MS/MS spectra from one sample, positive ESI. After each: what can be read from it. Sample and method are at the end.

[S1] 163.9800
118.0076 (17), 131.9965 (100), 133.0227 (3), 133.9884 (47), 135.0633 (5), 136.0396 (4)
Likely inorganic or metal-containing ion. A better scan would help confirm this. Eluted at 17.1 min.

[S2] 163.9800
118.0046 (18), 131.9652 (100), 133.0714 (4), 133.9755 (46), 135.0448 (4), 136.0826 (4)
Likely inorganic or metal-containing ion. A better scan would help confirm this. Eluted at 17.1 min.

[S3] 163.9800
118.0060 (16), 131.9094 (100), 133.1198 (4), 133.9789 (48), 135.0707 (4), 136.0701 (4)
Likely inorganic or metal-containing ion. A better scan would help confirm this. Eluted at 17.1 min.

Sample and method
Species: Homo sapiens
Mass spectrometer: LTQ Orbitrap Velos (Thermo Scientific)
Study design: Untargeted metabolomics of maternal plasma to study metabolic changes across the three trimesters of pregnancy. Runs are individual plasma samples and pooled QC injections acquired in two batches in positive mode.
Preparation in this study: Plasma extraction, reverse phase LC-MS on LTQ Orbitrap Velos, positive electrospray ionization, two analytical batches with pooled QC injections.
Material: maternal plasma
Dataset: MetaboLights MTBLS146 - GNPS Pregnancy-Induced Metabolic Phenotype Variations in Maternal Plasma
